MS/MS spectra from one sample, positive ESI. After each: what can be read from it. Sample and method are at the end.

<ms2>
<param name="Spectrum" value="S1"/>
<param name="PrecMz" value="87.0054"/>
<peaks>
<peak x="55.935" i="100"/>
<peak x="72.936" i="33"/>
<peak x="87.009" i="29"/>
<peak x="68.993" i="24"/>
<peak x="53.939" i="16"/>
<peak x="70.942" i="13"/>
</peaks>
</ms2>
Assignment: Likely inorganic or metal-containing ion. A better scan would help confirm this. (p = 0.78). tR 8 s.

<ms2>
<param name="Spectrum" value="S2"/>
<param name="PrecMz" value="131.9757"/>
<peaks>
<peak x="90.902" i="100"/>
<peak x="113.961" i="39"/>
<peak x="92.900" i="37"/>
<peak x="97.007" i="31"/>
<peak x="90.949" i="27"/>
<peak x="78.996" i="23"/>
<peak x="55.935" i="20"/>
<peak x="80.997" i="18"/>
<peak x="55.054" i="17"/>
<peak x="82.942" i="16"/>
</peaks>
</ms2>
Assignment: No annotation. tR 15 s.

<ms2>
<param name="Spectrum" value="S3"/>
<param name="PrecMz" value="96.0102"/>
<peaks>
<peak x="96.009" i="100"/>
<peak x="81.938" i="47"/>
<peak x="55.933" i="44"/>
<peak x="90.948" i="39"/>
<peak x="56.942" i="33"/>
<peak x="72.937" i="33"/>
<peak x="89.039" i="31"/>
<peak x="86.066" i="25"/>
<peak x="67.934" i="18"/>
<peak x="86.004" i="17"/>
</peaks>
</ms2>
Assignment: Likely inorganic or metal-containing ion. A better scan would help confirm this. (p = 0.54). tR 21 s.

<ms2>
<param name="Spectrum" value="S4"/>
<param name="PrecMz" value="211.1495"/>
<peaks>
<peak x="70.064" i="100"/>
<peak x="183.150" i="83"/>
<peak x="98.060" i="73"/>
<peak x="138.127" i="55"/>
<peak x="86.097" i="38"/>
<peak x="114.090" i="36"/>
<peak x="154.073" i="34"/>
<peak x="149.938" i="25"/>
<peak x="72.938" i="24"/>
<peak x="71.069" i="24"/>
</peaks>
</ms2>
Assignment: Unassigned. tR 31 s.

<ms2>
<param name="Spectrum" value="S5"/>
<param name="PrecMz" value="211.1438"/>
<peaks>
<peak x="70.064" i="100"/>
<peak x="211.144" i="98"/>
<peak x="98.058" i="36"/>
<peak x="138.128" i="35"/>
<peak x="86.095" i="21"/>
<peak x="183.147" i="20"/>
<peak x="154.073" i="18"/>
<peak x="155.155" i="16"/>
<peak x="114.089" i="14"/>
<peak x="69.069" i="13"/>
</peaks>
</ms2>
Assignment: Neutral losses: CO to 183.147. Low-mass fragments fit 155.155 C9H19N2+, 138.128 C9H16N+, 86.095 C5H12N+, 70.064 C4H8N+. tR 36 s.

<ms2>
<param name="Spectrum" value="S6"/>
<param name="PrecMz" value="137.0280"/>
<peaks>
<peak x="79.021" i="100" label="C2H7OS+ (C2H2O2 lost)"/>
<peak x="55.018" i="44" label="C3H3O+ (CH6O2S lost)"/>
<peak x="119.035" i="42"/>
<peak x="63.997" i="37"/>
<peak x="73.028" i="25" label="C3H5O2+ (CH4OS lost)"/>
<peak x="65.012" i="16"/>
<peak x="46.995" i="13" label="CH3S+ (C3H6O3 lost)"/>
<peak x="120.039" i="11"/>
<peak x="61.010" i="10" label="C2H5S+ (C2H4O3 lost)"/>
<peak x="91.053" i="10"/>
</peaks>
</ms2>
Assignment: C4H9O3S+; most likely C4H8O3S as [M+H]+. No structure assigned. (p = 0.84). tR 55 s.

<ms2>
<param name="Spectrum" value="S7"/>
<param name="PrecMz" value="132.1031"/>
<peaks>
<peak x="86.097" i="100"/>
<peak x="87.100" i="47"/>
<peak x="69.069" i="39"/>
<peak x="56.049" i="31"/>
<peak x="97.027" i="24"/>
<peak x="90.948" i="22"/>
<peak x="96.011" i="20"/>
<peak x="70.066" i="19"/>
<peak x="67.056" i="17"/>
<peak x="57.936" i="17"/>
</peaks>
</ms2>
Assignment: C6H14NO2+; most likely C6H13NO2 as [M+H]+. No structure assigned. tR 56 s.

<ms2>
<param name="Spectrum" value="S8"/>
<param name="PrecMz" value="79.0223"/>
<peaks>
<peak x="63.998" i="100"/>
<peak x="46.995" i="24" label="CH3S+ (CH4O lost)"/>
<peak x="44.979" i="14" label="CHS+ (CH6O lost)"/>
<peak x="79.021" i="11" label="precursor"/>
<peak x="61.010" i="9" label="C2H5S+ (H2O lost)"/>
<peak x="62.990" i="6" label="CH3OS+ (CH4 lost)"/>
<peak x="65.994" i="6"/>
<peak x="48.974" i="5" label="HOS+ (C2H6 lost)"/>
<peak x="64.997" i="4"/>
<peak x="47.966" i="3"/>
</peaks>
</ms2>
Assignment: [M+H]+ of C2H6OS: Dimethyl sulfoxide, C[S+](C)[O-]. (p = 0.91). tR 57 s.
Ranked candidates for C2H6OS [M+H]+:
Dimethyl sulfoxide, C[S+](C)[O-], p=91%
other, p=9%

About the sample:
Sample origin: Stachybotrys
MS platform: Xevo G2 Q-Tof
Study: Stachybotrys at
